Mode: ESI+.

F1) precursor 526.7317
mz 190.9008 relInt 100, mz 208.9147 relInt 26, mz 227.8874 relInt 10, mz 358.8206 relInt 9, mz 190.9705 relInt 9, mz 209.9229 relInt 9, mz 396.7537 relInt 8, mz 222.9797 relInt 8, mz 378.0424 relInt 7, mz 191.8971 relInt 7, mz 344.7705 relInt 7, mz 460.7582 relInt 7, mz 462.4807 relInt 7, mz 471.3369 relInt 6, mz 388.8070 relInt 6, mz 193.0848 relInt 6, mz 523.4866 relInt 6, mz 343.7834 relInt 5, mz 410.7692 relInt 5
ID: Likely inorganic or metal-containing ion. This scan alone may not settle the call. Retention 546 s.

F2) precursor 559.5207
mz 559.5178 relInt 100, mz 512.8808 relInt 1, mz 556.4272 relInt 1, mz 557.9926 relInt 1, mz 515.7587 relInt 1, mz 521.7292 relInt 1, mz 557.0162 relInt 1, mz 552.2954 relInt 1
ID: Ion formula C34H68N2NaO2+; adduct and structure open. Another ion of the same compound would help confirm this. Retention 534 s.

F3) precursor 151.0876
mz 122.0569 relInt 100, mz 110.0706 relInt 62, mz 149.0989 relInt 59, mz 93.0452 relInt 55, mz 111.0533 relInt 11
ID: Tentative composition C8H11N2O+. This scan alone may not settle the call. Retention 541 s.

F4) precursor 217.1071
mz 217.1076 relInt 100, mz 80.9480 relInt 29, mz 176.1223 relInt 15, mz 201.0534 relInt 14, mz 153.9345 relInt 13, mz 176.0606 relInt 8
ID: Likely inorganic or metal-containing ion. This scan alone may not settle the call. Retention 547 s.

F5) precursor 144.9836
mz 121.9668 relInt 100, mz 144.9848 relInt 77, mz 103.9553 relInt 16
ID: Tentative composition C5H2N2NaS+. This scan alone may not settle the call. Much of the strong signal is not assigned to this ion. Retention 540 s.

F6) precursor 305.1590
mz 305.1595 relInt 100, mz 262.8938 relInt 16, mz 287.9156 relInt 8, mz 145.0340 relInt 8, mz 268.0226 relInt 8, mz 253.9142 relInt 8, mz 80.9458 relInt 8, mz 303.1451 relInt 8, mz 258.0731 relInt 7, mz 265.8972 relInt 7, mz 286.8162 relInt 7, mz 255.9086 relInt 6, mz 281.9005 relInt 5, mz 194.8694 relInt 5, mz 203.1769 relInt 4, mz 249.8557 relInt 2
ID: Tentative composition C12H26NaO7+. Another ion of the same compound would help confirm this. Retention 537 s.

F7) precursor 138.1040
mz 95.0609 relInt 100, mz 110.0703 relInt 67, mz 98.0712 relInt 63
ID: Ion C7H12N3+, likely [M+H]+ of C7H11N3; structure open. Retention 548 s.
Fragment ions: 95.0609 C5H7N2+ loss of C2H5N; 98.0712 C4H8N3+ loss of C3H4; 110.0703 C5H8N3+ loss of C2H4
Chance of each structure for C7H11N3 [M+H]+: 1-cyclopropyl-5-methylpyrazol-3-amine, Cc1cc(N)nn1C1CC1, p=8%; 1-cyclopropyl-3,5-dimethyl-1,2,4-triazole, Cc1nc(C)n(C2CC2)n1, p=3%; other, p=89%

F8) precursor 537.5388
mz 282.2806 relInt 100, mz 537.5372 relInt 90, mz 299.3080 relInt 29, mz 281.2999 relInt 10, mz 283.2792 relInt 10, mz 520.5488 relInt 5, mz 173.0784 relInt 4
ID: [M+H]+ of C34H68N2O2; a weak lead is N-[2-(hexadecanoylamino)ethyl]hexadecanamide, CCCCCCCCCCCCCCCC(=O)NCCNC(=O)CCCCCCCCCCCCCCC or something close to it. Class: Fatty Acyls. This scan alone may not settle the call. Retention 531 s.
Fragment ions: 282.2806 C18H36NO+; 299.3080 C18H39N2O+; 537.5372 C34H69N2O2+ (precursor)
Chance of each structure for C34H68N2O2 [M+H]+: N-[2-(hexadecanoylamino)ethyl]hexadecanamide, CCCCCCCCCCCCCCCC(=O)NCCNC(=O)CCCCCCCCCCCCCCC, p=59%; other, p=41%

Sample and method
MS platform: maXis
This injection: method: C18 reverse phase, ESI positive, maXis; run type: blank
Dataset: Shiseido skin samples
Keywords: skin, beauty products
MassIVE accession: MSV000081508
